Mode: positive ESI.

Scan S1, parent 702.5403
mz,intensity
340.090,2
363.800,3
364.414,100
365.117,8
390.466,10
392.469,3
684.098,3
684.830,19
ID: Ion formula C39H77NO7P+; adduct and structure open. This scan alone may not settle the call. Much of the strong signal is not assigned to this ion. It comes off at 3702 s.

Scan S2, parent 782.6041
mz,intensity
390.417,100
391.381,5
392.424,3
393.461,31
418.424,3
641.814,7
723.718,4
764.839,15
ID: Ion formula probably C45H85NO7P+. This scan alone may not settle the call. Much of the strong signal is not assigned to this ion. It comes off at 3700 s.

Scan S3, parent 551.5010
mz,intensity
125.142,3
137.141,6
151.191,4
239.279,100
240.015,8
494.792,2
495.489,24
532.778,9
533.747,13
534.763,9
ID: Ion formula C35H67O4+; adduct and structure open. This scan alone may not settle the call. It comes off at 3693 s.

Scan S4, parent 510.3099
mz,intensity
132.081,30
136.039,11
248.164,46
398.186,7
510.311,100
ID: Likely Cyasorb, CCCCCCCCOc1ccc(-c2nc(-c3ccc(C)cc3C)nc(-c3ccc(C)cc3C)n2)c(O)c1 (C33H39N3O2, [M+H]+). It comes off at 3694 s.
Assigned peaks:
- m/z 132.081 C9H10N+
- m/z 136.039 C7H6NO2+
- m/z 248.164 C15H22NO2+
- m/z 398.186 C25H24N3O2+
- m/z 510.311 precursor
Candidates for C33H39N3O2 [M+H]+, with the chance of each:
- Cyasorb, CCCCCCCCOc1ccc(-c2nc(-c3ccc(C)cc3C)nc(-c3ccc(C)cc3C)n2)c(O)c1 0.82
- CCCCC(CC)COc1ccc(-c2nc(-c3ccc(C)cc3C)nc(-c3ccc(C)cc3C)n2)c(O)c1 0.03
- other 0.15

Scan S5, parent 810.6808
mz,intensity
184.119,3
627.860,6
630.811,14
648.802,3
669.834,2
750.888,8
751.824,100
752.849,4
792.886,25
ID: Ion formula probably C48H92NO8+. Another ion of the same compound would help confirm this. Much of the strong signal is not assigned to this ion. It comes off at 3709 s.

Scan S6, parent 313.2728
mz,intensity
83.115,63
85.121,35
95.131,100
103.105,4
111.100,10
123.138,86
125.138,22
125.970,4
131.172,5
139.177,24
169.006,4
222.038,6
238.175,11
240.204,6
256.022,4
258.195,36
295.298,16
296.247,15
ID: Ion formula C19H37O3+; adduct and structure open. This scan alone may not settle the call. Much of the strong signal is not assigned to this ion. It comes off at 3696 s.

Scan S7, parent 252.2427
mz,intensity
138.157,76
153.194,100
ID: Ion formula C15H30N3+; adduct and structure open. This scan alone may not settle the call. Much of the strong signal is not assigned to this ion. It comes off at 3700 s.

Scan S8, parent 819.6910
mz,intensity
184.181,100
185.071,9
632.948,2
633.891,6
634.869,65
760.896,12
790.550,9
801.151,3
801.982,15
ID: Ion formula probably C46H96N2O7P+. This scan alone may not settle the call. It comes off at 3695 s.

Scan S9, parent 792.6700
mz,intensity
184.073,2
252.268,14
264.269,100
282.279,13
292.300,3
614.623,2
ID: Likely the lipid HexCer 42:2;O2 (C48H91NO8, [M+H-H2O]+). It comes off at 3710 s.
Assigned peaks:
- m/z 252.268 C17H34N+
- m/z 264.269 C18H34N+
- m/z 282.279 C18H36NO+

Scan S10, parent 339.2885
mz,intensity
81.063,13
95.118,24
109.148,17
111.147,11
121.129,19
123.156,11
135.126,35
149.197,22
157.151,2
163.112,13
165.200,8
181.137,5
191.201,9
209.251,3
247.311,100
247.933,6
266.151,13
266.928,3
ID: Ion formula C21H39O3+; adduct and structure open. This scan alone may not settle the call. Much of the strong signal is not assigned to this ion. It comes off at 3710 s.

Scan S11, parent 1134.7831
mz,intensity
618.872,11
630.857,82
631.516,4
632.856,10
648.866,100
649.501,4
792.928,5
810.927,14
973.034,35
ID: Ion formula C60H112NO18+; adduct and structure open. This scan alone may not settle the call. Much of the strong signal is not assigned to this ion. It comes off at 3698 s.

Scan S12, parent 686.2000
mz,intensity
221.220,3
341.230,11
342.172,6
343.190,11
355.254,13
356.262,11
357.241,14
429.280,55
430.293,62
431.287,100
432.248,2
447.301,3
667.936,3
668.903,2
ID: Reads as siloxane background ion. This scan alone may not settle the call. It comes off at 3704 s.

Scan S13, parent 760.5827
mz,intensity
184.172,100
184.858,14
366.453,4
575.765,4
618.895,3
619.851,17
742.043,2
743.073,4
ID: Ion formula probably C42H83NO8P+. Much of the strong signal is not assigned to this ion. It comes off at 3707 s.

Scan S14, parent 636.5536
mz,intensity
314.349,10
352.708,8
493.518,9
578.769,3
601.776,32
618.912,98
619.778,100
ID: Ion formula probably C39H74NO5+. This scan alone may not settle the call. It comes off at 3697 s.

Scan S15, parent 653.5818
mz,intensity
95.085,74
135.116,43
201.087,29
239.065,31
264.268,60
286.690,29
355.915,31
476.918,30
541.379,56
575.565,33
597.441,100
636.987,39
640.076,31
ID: Ion formula probably C39H77N2O5+. Another ion of the same compound would help confirm this. It comes off at 3710 s.

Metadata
Source: Homo sapiens
Instrument: LTQ Orbitrap Velos
Study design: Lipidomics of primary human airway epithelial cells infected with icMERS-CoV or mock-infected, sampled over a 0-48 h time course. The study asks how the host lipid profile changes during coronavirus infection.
Sample metadata: material: primary human airway epithelial cells; time: 48 h; treatment: mock infection; method: lipidomics LC-MS/MS positive mode, HSS T3 column, LTQ Orbitrap Velos
Study: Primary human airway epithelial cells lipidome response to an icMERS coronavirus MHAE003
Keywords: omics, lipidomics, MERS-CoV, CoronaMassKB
